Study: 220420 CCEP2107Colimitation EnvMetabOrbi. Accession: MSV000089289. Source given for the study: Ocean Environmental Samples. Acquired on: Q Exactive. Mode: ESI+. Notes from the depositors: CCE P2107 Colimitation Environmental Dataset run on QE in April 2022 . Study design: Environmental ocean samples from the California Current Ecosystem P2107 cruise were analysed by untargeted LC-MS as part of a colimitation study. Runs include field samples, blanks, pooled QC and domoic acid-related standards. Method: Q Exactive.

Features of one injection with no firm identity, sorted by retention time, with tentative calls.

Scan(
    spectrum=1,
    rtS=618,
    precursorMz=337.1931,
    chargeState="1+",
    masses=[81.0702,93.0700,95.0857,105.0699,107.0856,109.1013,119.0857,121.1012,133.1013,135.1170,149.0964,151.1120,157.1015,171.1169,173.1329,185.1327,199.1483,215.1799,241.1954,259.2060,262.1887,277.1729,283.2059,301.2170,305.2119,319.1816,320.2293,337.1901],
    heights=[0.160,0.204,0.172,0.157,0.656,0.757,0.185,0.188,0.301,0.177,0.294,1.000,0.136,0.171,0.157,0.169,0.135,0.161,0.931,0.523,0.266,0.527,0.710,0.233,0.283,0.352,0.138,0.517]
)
Mass differences fit H2O to 319.1816, HCl to 301.2170, C2H4O2 to 277.1729. Fragments with one fitting formula: 173.1329 C13H17+, 171.1169 C13H15+, 157.1015 C12H13+, 151.1120 C10H15O+, 149.0964 C10H13O+, 135.1170 C10H15+, 121.1012 C9H13+, 119.0857 C9H11+, 109.1013 C8H13+, 107.0856 C8H11+, 105.0699 C8H9+, 95.0857 C7H11+, 93.0700 C7H9+, 81.0702 C6H9+. Ranked ion formulas (unconfirmed): C20H30ClO2+, score 0.30.

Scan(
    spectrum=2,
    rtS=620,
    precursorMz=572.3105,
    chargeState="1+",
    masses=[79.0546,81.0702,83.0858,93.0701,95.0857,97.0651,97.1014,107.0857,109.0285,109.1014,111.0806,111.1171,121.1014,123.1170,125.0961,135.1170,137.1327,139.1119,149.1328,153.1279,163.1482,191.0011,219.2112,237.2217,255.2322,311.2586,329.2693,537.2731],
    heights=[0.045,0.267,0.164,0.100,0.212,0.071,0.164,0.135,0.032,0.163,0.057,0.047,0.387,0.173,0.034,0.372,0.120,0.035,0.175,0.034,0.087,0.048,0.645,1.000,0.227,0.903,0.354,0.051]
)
Probably SQMG 16:1, C25H46O11S, as [M+NH4]+. (p = 0.79).
Peaks:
m/z 79.0546 C6H7+
m/z 81.0702 C6H9+
m/z 83.0858 C6H11+
m/z 93.0701 C7H9+
m/z 95.0857 C7H11+
m/z 97.0651 C6H9O+
m/z 97.1014 C7H13+
m/z 107.0857 C8H11+
m/z 109.1014 C8H13+
m/z 111.0806 C7H11O+
m/z 111.1171 C8H15+
m/z 121.1014 C9H13+
m/z 123.1170 C9H15+
m/z 135.1170 C10H15+
m/z 137.1327 C10H17+
m/z 149.1328 C11H17+
m/z 163.1482 C12H19+
m/z 191.0011 C6H7O5S+
m/z 219.2112 C16H27+
m/z 237.2217 C16H29O+
m/z 255.2322 C16H31O2+
m/z 311.2586 C19H35O3+
m/z 329.2693 C19H37O4+
m/z 537.2731 C25H45O10S+ loss of H2O + NH3

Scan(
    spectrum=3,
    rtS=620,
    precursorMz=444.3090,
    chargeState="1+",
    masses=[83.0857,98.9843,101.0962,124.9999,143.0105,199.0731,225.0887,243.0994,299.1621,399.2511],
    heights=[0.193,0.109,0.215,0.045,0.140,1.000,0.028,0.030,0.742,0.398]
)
C20H47NO7P+; most likely C20H43O7P as [M+NH4]+. No structure assigned. (p = 0.85).
Chance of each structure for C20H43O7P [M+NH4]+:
CCCCCCOCCOP(=O)(OCCOCCCC)OCCOCCCC (in silico), p=10%
none of these, p=90%
Peaks:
m/z 83.0857 C6H11+
m/z 98.9843 H4O4P+
m/z 101.0962 C6H13O+
m/z 124.9999 C2H6O4P+
m/z 143.0105 C2H8O5P+
m/z 199.0731 C6H16O5P+
m/z 299.1621 C12H28O6P+ loss of C8H19NO
m/z 399.2511 C18H40O7P+ loss of C2H7N

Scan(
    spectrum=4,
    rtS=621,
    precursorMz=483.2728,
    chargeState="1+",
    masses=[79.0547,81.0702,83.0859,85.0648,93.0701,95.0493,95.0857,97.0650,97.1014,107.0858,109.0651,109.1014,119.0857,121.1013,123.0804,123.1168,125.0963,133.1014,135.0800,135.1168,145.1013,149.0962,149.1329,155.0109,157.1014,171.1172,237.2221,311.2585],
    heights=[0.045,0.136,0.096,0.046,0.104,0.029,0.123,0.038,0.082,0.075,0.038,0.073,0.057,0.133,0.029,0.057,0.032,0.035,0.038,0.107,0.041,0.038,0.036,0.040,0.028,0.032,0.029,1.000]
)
C22H44O9P+; most likely C22H43O9P as [M+H]+. No structure assigned. Likely class: Glycerophospholipids. (p = 0.96).
Peaks:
m/z 79.0547 C6H7+
m/z 81.0702 C6H9+
m/z 83.0859 C6H11+
m/z 85.0648 C5H9O+
m/z 93.0701 C7H9+
m/z 95.0857 C7H11+
m/z 97.1014 C7H13+
m/z 107.0858 C8H11+
m/z 109.1014 C8H13+
m/z 119.0857 C9H11+
m/z 121.1013 C9H13+
m/z 123.1168 C9H15+
m/z 135.1168 C10H15+
m/z 311.2585 C19H35O3+ loss of C3H9O6P

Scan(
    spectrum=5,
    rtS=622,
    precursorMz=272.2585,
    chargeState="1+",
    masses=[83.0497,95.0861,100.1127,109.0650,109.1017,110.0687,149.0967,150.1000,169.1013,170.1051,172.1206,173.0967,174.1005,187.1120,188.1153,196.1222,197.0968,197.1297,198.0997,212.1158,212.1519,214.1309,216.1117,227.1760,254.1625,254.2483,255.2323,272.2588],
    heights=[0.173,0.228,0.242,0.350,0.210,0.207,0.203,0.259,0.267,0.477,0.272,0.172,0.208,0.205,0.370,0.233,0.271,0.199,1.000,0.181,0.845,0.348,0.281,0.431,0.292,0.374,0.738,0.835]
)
The ion is C16H34NO2+.

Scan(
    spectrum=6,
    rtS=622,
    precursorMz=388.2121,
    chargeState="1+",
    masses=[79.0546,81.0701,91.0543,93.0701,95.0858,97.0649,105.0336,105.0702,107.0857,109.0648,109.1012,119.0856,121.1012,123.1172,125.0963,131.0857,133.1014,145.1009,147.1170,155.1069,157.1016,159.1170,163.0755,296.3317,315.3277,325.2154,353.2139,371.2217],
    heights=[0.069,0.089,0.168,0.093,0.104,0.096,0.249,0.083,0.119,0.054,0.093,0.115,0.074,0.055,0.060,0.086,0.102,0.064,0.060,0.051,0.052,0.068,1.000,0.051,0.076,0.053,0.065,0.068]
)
C22H30NO5+; most likely C22H26O5 as [M+NH4]+. No structure assigned. (p = 0.71).
Peaks:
m/z 79.0546 C6H7+
m/z 81.0701 C6H9+
m/z 91.0543 C7H7+
m/z 93.0701 C7H9+
m/z 95.0858 C7H11+
m/z 97.0649 C6H9O+
m/z 105.0336 C7H5O+
m/z 105.0702 C8H9+
m/z 107.0857 C8H11+
m/z 109.0648 C7H9O+
m/z 109.1012 C8H13+
m/z 119.0856 C9H11+
m/z 121.1012 C9H13+
m/z 123.1172 C9H15+
m/z 125.0963 C8H13O+
m/z 131.0857 C10H11+
m/z 147.1170 C11H15+
m/z 155.1069 C9H15O2+
m/z 157.1016 C12H13+
m/z 159.1170 C12H15+
m/z 163.0755 C10H11O2+

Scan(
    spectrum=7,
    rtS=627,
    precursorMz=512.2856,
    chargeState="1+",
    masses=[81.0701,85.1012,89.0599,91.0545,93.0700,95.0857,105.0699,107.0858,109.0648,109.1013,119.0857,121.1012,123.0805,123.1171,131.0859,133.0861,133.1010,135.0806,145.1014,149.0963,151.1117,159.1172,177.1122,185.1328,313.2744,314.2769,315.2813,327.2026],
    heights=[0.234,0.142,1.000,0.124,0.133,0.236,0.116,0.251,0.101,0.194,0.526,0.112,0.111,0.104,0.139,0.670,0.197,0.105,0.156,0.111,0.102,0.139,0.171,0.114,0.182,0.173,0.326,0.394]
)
C26H42NO9+; most likely C26H38O9 as [M+NH4]+. No structure assigned. (p = 0.82).
Peaks:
m/z 81.0701 C6H9+
m/z 85.1012 C6H13+
m/z 89.0599 C4H9O2+
m/z 91.0545 C7H7+
m/z 93.0700 C7H9+
m/z 95.0857 C7H11+
m/z 105.0699 C8H9+
m/z 107.0858 C8H11+
m/z 109.0648 C7H9O+
m/z 109.1013 C8H13+
m/z 119.0857 C9H11+
m/z 121.1012 C9H13+
m/z 123.0805 C8H11O+
m/z 123.1171 C9H15+
m/z 131.0859 C10H11+
m/z 135.0806 C9H11O+
m/z 149.0963 C10H13O+
m/z 151.1117 C10H15O+
m/z 159.1172 C12H15+
m/z 177.1122 C8H17O4+
m/z 185.1328 C14H17+
m/z 313.2744 C19H37O3+ loss of C7H5NO6
m/z 327.2026 C14H31O8+ loss of C12H11NO

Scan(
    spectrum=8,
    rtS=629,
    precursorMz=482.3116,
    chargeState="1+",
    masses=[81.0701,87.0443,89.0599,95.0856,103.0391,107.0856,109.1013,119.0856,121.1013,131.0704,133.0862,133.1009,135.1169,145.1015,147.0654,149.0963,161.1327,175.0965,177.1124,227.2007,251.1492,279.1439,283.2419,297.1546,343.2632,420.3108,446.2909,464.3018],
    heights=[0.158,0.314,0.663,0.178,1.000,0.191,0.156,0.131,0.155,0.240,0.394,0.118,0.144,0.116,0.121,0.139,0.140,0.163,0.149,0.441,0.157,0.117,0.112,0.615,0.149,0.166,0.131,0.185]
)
Ion formula probably C26H44NO7+. (p = 0.80).
Peaks:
m/z 81.0701 C6H9+
m/z 87.0443 C4H7O2+
m/z 95.0856 C7H11+
m/z 103.0391 C4H7O3+
m/z 107.0856 C8H11+
m/z 109.1013 C8H13+
m/z 119.0856 C9H11+
m/z 121.1013 C9H13+
m/z 131.0704 C6H11O3+
m/z 135.1169 C10H15+
m/z 147.0654 C6H11O4+
m/z 149.0963 C10H13O+
m/z 161.1327 C12H17+
m/z 175.0965 C8H15O4+
m/z 227.2007 C14H27O2+
m/z 251.1492 C11H23O6+
m/z 279.1439 C12H23O7+
m/z 283.2419 C21H31+ loss of C5H13NO7
m/z 343.2632 C23H35O2+ loss of C3H9NO5
m/z 420.3108 C25H42NO4+ loss of CH2O3
m/z 446.2909 C26H40NO5+ loss of 2 H2O
m/z 464.3018 C26H42NO6+ loss of H2O

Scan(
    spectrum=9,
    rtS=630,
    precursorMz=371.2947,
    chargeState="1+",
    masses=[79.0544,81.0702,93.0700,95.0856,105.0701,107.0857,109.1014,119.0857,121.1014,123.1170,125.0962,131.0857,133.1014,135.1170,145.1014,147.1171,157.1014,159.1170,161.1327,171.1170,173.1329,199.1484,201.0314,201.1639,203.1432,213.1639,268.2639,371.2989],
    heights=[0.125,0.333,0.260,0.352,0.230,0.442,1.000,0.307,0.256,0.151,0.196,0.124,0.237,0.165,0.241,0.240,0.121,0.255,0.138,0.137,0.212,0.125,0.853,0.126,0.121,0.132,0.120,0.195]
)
C25H39O2+; most likely C25H38O2 as [M+H]+. No structure assigned. (p = 0.84).
Peaks:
m/z 79.0544 C6H7+
m/z 81.0702 C6H9+
m/z 93.0700 C7H9+
m/z 95.0856 C7H11+
m/z 105.0701 C8H9+
m/z 107.0857 C8H11+
m/z 109.1014 C8H13+
m/z 119.0857 C9H11+
m/z 121.1014 C9H13+
m/z 123.1170 C9H15+
m/z 125.0962 C8H13O+
m/z 131.0857 C10H11+
m/z 135.1170 C10H15+
m/z 147.1171 C11H15+
m/z 157.1014 C12H13+
m/z 159.1170 C12H15+
m/z 161.1327 C12H17+
m/z 171.1170 C13H15+
m/z 173.1329 C13H17+ loss of C12H22O2
m/z 199.1484 C15H19+ loss of C10H20O2
m/z 201.1639 C15H21+ loss of C10H18O2
m/z 203.1432 C14H19O+ loss of C11H20O
m/z 213.1639 C16H21+ loss of C9H18O2
m/z 371.2989 C25H39O2+ precursor

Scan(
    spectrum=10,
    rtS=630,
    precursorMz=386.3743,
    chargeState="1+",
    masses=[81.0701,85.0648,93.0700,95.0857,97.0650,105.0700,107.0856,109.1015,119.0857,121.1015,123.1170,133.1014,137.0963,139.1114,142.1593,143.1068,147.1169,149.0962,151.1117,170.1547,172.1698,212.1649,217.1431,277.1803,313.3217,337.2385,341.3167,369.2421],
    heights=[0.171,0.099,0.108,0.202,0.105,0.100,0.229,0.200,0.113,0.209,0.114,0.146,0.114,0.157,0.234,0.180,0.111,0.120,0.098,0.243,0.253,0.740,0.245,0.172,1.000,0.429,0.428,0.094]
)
Ion formula probably C22H48N3O2+. A better scan would help confirm this. (p = 0.83).
Peaks:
m/z 81.0701 C6H9+
m/z 85.0648 C5H9O+
m/z 93.0700 C7H9+
m/z 95.0857 C7H11+
m/z 97.0650 C6H9O+
m/z 105.0700 C8H9+
m/z 107.0856 C8H11+
m/z 109.1015 C8H13+
m/z 119.0857 C9H11+
m/z 121.1015 C9H13+
m/z 123.1170 C9H15+
m/z 137.0963 C9H13O+
m/z 139.1114 C9H15O+
m/z 142.1593 C9H20N+
m/z 143.1068 C8H15O2+
m/z 147.1169 C11H15+
m/z 149.0962 C10H13O+
m/z 151.1117 C10H15O+
m/z 170.1547 C10H20NO+
m/z 172.1698 C10H22NO+
m/z 212.1649 C12H22NO2+ loss of C10H26N2
m/z 313.3217 C19H41N2O+ loss of C3H7NO
m/z 341.3167 C20H41N2O2+ loss of C2H7N

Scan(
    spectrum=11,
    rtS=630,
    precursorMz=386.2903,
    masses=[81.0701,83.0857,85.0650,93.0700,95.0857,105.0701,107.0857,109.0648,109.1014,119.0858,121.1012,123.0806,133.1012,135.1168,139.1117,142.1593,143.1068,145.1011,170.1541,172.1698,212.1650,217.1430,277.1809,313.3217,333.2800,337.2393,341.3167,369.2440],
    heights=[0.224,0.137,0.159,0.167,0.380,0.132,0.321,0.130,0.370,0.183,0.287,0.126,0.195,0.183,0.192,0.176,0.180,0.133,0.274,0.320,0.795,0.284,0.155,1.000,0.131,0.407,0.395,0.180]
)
Ion formula probably C21H40NO5+. A better scan would help confirm this. (p = 0.80).
Peaks:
m/z 81.0701 C6H9+
m/z 83.0857 C6H11+
m/z 85.0650 C5H9O+
m/z 93.0700 C7H9+
m/z 95.0857 C7H11+
m/z 105.0701 C8H9+
m/z 107.0857 C8H11+
m/z 109.0648 C7H9O+
m/z 109.1014 C8H13+
m/z 119.0858 C9H11+
m/z 121.1012 C9H13+
m/z 123.0806 C8H11O+
m/z 135.1168 C10H15+
m/z 139.1117 C9H15O+
m/z 143.1068 C8H15O2+
m/z 170.1541 C10H20NO+
m/z 172.1698 C10H22NO+
m/z 212.1650 C12H22NO2+ loss of C9H18O3
m/z 217.1430 C11H21O4+ loss of C10H19NO

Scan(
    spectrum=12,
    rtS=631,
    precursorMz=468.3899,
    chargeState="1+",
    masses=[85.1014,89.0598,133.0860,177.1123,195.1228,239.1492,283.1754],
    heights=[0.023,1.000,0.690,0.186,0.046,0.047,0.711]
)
C24H54NO7+; most likely C24H50O7 as [M+NH4]+. No structure assigned. (p = 0.84).
Chance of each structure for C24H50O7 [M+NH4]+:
Hexaethylene glycol monododecyl ether, CCCCCCCCCCCCOCCOCCOCCOCCOCCOCCO, p=29%
CCCCCCCCCCC(C)OCCOCCOCCOCCOCCOCCO (in silico), p=5%
none of these, p=66%
Peaks:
m/z 195.1228 C8H19O5+
m/z 239.1492 C10H23O6+
m/z 283.1754 C12H27O7+ loss of C12H27N

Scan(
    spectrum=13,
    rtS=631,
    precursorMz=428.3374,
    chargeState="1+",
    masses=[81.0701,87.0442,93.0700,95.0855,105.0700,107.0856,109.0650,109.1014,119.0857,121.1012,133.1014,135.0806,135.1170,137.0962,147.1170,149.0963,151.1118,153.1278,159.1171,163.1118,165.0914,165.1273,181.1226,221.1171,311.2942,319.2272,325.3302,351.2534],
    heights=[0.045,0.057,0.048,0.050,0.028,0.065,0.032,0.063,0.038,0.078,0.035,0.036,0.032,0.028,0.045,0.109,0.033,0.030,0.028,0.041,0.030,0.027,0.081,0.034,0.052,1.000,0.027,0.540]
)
Ion formula probably C24H46NO5+. May be an in-source fragment. Some main peaks are unassigned, so the spectrum may be mixed.

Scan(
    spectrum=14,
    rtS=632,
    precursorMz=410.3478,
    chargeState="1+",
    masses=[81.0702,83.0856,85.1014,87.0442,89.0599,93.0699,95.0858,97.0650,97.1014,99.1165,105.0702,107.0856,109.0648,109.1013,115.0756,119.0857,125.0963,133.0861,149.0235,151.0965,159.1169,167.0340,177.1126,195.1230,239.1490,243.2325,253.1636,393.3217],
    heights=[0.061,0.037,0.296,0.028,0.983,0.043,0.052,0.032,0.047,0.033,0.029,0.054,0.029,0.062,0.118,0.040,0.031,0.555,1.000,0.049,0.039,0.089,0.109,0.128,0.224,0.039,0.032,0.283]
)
C21H48NO6+; most likely C21H44O6 as [M+NH4]+. No structure assigned. Likely class: Organooxygen compounds. (p = 0.97).
Chance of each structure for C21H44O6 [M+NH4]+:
2-[2-[2-[2-(2-undecoxyethoxy)ethoxy]ethoxy]ethoxy]ethanol, CCCCCCCCCCCOCCOCCOCCOCCOCCO, p=46%
CC(C)CCCCCCCCOCCOCCOCCOCCOCCO, p=4%
none of these, p=50%
Peaks:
m/z 81.0702 C6H9+
m/z 85.1014 C6H13+
m/z 93.0699 C7H9+
m/z 95.0858 C7H11+
m/z 97.1014 C7H13+
m/z 107.0856 C8H11+
m/z 109.1013 C8H13+
m/z 115.0756 C6H11O2+
m/z 119.0857 C9H11+
m/z 151.0965 C6H15O4+
m/z 195.1230 C8H19O5+
m/z 239.1490 C10H23O6+ loss of C11H25N
m/z 393.3217 C21H45O6+ loss of NH3

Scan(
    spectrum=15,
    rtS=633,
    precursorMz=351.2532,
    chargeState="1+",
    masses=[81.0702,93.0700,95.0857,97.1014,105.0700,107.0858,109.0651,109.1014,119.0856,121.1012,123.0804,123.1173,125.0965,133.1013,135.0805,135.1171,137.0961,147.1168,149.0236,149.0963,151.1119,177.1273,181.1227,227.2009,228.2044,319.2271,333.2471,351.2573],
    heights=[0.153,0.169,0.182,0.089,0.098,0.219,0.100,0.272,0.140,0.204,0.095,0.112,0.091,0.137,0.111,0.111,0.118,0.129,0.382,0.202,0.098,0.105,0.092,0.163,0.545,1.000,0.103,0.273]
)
C21H35O4+; most likely C21H34O4 as [M+H]+. No structure assigned. (p = 0.87).
Peaks:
m/z 81.0702 C6H9+
m/z 93.0700 C7H9+
m/z 95.0857 C7H11+
m/z 97.1014 C7H13+
m/z 105.0700 C8H9+
m/z 107.0858 C8H11+
m/z 109.0651 C7H9O+
m/z 109.1014 C8H13+
m/z 119.0856 C9H11+
m/z 121.1012 C9H13+
m/z 123.0804 C8H11O+
m/z 123.1173 C9H15+
m/z 125.0965 C8H13O+
m/z 135.0805 C9H11O+
m/z 135.1171 C10H15+
m/z 137.0961 C9H13O+
m/z 147.1168 C11H15+
m/z 149.0236 C8H5O3+
m/z 149.0963 C10H13O+
m/z 151.1119 C10H15O+
m/z 177.1273 C12H17O+ loss of C9H18O3
m/z 181.1227 C11H17O2+ loss of C10H18O2
m/z 227.2009 C14H27O2+ loss of C7H8O2
m/z 319.2271 C20H31O3+ loss of CH4O
m/z 351.2573 C21H35O4+ precursor
